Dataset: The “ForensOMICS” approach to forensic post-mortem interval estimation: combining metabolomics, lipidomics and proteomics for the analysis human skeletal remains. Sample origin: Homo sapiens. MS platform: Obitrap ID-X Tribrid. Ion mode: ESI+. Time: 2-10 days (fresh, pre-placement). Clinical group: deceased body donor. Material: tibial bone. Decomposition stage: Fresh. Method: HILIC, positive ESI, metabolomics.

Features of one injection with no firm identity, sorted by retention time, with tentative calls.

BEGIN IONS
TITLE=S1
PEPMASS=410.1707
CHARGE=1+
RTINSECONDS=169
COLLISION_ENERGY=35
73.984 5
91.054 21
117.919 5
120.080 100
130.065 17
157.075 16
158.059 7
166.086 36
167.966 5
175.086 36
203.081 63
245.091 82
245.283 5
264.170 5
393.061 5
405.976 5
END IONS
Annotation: Likely formula C22H23N3O5 ([M+H]+, ion C22H24N3O5+).
Fragment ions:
  91.054 C7H7+
  120.080 C8H10N+
  130.065 C9H8N+
  157.075 C10H9N2+
  158.059 C10H8NO+
  166.086 C9H12NO2+
  175.086 C10H11N2O+
  203.081 C11H11N2O2+
  245.091 C13H13N2O3+ (C9H11NO2 lost)
Chance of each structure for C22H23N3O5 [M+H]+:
  O=C(CC1NC(=O)C(Cc2ccccc2)NC1=O)NC(Cc1ccccc1)C(=O)O (in silico) (0.17)
  none of these (0.83)

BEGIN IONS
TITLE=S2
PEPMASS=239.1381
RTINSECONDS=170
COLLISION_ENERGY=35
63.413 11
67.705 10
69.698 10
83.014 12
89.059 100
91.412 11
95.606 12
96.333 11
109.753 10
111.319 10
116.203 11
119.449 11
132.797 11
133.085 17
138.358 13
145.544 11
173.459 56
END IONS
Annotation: The ion is C12H19N2O3+. This scan alone may not settle the call. Some main peaks are unassigned, so the spectrum may be mixed. The spectrum may be mixed.

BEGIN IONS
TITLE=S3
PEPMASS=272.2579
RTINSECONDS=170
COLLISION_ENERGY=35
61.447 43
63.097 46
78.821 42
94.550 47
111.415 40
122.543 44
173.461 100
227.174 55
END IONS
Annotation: The ion is C16H34NO2+. This scan alone may not settle the call. Some main peaks are unassigned, so the spectrum may be mixed.
